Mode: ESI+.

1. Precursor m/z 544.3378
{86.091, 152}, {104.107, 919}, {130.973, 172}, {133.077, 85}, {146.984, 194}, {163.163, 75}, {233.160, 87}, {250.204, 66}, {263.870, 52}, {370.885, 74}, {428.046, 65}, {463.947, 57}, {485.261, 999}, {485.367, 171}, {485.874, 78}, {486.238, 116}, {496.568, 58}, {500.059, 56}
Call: Likely formula C26H52NO7P ([M+Na]+, ion C26H52NNaO7P+). Class: Glycerophospholipids. Retention time: 1.8 min.
Peak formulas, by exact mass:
104.107 C5H14NO+
146.984 C4H4O4P+
485.261 C23H43NaO7P+ (C3H9N lost)

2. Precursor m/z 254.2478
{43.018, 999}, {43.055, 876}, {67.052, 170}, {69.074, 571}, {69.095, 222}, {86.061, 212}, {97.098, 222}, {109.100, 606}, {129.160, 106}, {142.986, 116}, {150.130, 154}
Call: Best ion formula, uncertain: C16H32NO+. Retention time: 1.9 min.
Peak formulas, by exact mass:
43.018 C2H3O+
43.055 C3H7+
86.061 C4H8NO+ (C12H24 lost)
109.100 C8H13+ (C8H19NO lost)

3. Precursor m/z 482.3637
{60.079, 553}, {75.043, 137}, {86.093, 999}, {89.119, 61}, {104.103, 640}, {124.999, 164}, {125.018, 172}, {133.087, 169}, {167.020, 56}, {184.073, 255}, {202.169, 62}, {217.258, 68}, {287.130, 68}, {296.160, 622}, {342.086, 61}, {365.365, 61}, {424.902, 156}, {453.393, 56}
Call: Ion formula C24H53NO6P+; adduct and structure open. A better scan would help confirm this. Retention time: 1.9 min.

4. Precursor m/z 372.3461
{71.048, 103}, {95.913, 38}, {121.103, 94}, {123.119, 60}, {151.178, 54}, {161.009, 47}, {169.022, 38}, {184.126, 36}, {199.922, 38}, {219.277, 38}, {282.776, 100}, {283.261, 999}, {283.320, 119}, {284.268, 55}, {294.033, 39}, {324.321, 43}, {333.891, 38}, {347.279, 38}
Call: Best ion formula, uncertain: C22H46NO3+. A better scan would help confirm this. Retention time: 2.0 min.
Peak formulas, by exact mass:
283.261 C18H35O2+ (C4H11NO lost)

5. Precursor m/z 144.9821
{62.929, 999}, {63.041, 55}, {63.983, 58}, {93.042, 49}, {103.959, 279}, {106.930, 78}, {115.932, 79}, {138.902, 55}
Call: Reads as inorganic or metal-containing ion. Retention time: 2.2 min.

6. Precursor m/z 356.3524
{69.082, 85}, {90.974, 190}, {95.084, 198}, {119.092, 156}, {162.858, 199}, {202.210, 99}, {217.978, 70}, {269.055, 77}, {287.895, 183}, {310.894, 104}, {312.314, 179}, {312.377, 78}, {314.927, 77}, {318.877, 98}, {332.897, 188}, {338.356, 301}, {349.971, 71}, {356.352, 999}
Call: Best ion formula, uncertain: C22H46NO2+. Some main peaks are unassigned, so the spectrum may be mixed. Retention time: 2.2 min.

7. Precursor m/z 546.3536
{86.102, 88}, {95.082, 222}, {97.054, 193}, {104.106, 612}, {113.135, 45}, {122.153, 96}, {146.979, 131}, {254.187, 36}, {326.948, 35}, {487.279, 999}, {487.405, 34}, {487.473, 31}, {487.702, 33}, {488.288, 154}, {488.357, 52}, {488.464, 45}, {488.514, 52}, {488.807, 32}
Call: Likely the lipid LPC 18:0 (C26H54NO7P, [M+Na]+). Retention time: 2.4 min.
Peak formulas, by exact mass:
487.279 C23H45NaO7P+ (C3H9N lost)

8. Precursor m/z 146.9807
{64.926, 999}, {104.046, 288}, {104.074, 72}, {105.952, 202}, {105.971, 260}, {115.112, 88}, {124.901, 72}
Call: Reads as inorganic or metal-containing ion. Retention time: 2.5 min.

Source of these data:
Preparation in this study: Urine frozen at -80 C; analysed by Q-TOF LC-MS/MS in positive mode; pooled group samples injected at two volumes.
Sample: run type: pooled QC; method: Q-TOF LC-MS/MS positive mode
Title: Metabolomics Workbench ST000329 - GNPS - Minimal change disease and focal segmental sclerosis in urine
